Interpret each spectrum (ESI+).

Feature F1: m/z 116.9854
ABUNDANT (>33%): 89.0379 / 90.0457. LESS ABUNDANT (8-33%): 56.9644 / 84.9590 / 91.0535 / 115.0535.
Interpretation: Reads as inorganic or metal-containing ion. This scan alone may not settle the call. tR 6.6 min.

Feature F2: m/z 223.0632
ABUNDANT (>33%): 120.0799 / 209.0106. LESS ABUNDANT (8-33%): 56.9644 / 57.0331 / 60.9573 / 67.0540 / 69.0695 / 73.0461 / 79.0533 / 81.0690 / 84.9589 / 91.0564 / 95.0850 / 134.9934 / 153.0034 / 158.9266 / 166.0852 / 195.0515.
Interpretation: Small ions: 120.0799 C8H10N+, 95.0850 C7H11+, 81.0690 C6H9+, 79.0533 C6H7+, 69.0695 C5H9+, 67.0540 C5H7+, 57.0331 C3H5O+. Possible markers: 120.0799 (phenylalanine immonium). No formula scored well. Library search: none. tR 6.5 min.

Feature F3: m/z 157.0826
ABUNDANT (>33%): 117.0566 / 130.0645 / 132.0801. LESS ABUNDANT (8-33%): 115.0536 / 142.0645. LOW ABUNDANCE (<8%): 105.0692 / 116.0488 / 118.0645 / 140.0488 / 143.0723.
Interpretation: No formula scored well. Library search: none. tR 6.5 min.

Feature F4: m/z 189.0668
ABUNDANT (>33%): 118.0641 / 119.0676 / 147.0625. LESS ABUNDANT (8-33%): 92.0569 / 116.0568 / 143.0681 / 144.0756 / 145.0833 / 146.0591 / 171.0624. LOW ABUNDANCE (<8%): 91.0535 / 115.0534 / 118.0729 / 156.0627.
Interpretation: Best ion formula, uncertain: C10H14KO+. This ion alone may not settle the call. Some main peaks are unassigned, so the spectrum may be mixed. tR 6.6 min.

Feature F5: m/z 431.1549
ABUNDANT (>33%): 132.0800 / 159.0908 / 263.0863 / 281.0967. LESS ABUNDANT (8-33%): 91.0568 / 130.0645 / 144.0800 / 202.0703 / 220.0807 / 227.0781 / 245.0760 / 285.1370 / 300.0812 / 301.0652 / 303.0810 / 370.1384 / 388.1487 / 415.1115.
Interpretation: Neutral losses: HNCO to 388.1487. Small ions: 159.0908 C10H11N2+, 144.0800 C10H10N+, 132.0800 C9H10N+, 130.0645 C9H8N+. Possible markers: 159.0908 (tryptophan immonium), 130.0645 (indole methylene). Ranked ion formulas (unconfirmed): C21H27N4O2S2+ (88% of fragment height). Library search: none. tR 6.6 min.

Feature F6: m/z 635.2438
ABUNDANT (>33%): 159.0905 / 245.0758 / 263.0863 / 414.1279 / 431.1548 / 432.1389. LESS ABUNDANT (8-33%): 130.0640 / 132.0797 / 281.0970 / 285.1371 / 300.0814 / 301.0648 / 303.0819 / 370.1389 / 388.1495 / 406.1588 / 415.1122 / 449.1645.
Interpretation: Small ions: 159.0905 C10H11N2+, 132.0797 C9H10N+, 130.0640 C9H8N+. Possible markers: 159.0905 (tryptophan immonium). No formula scored well. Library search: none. tR 6.6 min.

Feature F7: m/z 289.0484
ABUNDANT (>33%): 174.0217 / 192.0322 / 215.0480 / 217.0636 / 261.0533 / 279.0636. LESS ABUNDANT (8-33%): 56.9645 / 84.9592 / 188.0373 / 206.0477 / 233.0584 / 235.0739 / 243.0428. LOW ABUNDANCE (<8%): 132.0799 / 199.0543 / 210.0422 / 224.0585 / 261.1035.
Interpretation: Neutral losses: CO to 261.0533, CH2O2 to 243.0428, C2H2O3 to 215.0480. Small ions: 132.0799 C9H10N+. No formula scored well. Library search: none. tR 6.5 min.

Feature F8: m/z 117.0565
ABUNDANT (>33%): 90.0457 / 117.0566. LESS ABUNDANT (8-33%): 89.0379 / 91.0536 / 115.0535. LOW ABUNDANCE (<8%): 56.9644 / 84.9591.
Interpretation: Neutral losses: HCN to 90.0457. Small ions: 89.0379 C7H5+. No formula scored well. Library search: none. tR 6.5 min.

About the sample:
Species: Homo sapiens
Mass spectrometer: Orbitrap Fusion Lumos
Extract: cold ethanol protein precipitation
Group: suite 2 material B
Method: C18 HSS T3, positive mode
Material: plasma (NIST RM 8231 suite)
Dataset: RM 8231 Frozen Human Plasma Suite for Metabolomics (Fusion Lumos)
